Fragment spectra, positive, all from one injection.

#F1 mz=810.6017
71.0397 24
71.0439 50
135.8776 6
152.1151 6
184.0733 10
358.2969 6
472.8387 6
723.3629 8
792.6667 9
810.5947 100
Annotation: Tentative composition C46H85NO8P+. RT 24.8 min.

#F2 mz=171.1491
69.0709 11 C5H9+
70.0660 8 C4H8N+
72.0453 11 C3H6NO+ loss of C6H13N
89.0717 26 C3H9N2O+ loss of C6H10
100.1129 10 C6H14N+ loss of C3H5NO
113.1079 35 C6H13N2+ loss of C3H6O
128.1073 12 C7H14NO+ loss of C2H5N
153.0912 8
154.1353 10
171.1499 100 C9H19N2O+ precursor
Annotation: C9H19N2O+; most likely C9H18N2O as [M+H]+. No structure assigned. Estimated probability 0.84. RT 24.8 min.

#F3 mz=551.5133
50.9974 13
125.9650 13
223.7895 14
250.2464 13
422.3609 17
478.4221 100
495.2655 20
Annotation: Tentative formulas, best first: C34H67N2O3+ (score 0.23, explains 43%). RT 24.8 min.

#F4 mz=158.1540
57.0708 4 C4H9+
58.0660 3 C3H8N+
71.0017 2
71.0055 10
98.0603 1
98.0969 1 C6H12N+ loss of C3H8O
102.0918 20 C5H12NO+ loss of C4H8
114.0919 3 C6H12NO+ loss of C3H8
140.1071 5
158.1541 100 C9H20NO+ precursor
Annotation: C9H20NO+; most likely C9H19NO as [M+H]+. No structure assigned. Estimated probability 0.88. RT 25.0 min.
Possible structures for C9H19NO [M+H]+ (probability): 12% N,N-dibutylformamide, CCCCN(C=O)CCCC | 88% none of these

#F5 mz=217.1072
72.0014 10
80.9485 3
89.0603 8 C4H9O2+
101.0601 3
111.0445 23 C6H7O2+
129.0546 7 C6H9O3+ loss of C4H8O2
155.0705 33 C8H11O3+ loss of C2H6O2
173.0811 76 C8H13O4+ loss of C2H4O
199.0972 8 C10H15O4+ loss of H2O
217.1073 100 C10H17O5+ precursor
Annotation: [M+H]+ of C10H16O5; a weak lead is Lactone G (AA-DEG), O=C1CCCCC(=O)OCCOCCO1 or something close to it. Estimated probability 0.64. RT 25.0 min.
Possible structures (probability): 32% Lactone G (AA-DEG), O=C1CCCCC(=O)OCCOCCO1 as [M+H]+ | 7% bis(2-hydroxyethyl) hexanedioate, O=C(CCCCC(=O)OCCO)OCCO as [M+H-H2O]+ | 6% 6-[2-(2-hydroxyethoxy)ethoxy]-6-oxohexanoic acid, O=C(O)CCCCC(=O)OCCOCCO as [M+H-H2O]+ | 55% none of these

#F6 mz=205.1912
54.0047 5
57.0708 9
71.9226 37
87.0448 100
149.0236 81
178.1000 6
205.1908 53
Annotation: Fragments with one fitting formula: 57.0708 C4H9+. RT 25.0 min.

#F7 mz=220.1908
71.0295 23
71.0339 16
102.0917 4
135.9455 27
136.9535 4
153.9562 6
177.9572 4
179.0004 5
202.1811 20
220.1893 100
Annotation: Tentative composition C11H26NO3+. Another ion of the same compound would help confirm this. RT 25.0 min.

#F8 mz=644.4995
135.8492 6
165.8154 6
273.3076 6
303.9919 7
305.0274 6
368.8268 7
445.5062 7
546.5239 29 C36H68NO2+ loss of H3PO4
626.4930 100 C36H69NO5P+ loss of H2O
644.4965 82 C36H71NO6P+ precursor
Annotation: Probably CerP 36:2;O2, C36H70NO6P, as [M+H]+. This scan alone may not settle the call. Estimated probability 0.76. RT 25.1 min.

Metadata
Species: Mus musculus
MS platform: Q Exactive
Genotype: wild type
Extract: chloroform lipid extract, 3x diluted
Material: whole brain
Title: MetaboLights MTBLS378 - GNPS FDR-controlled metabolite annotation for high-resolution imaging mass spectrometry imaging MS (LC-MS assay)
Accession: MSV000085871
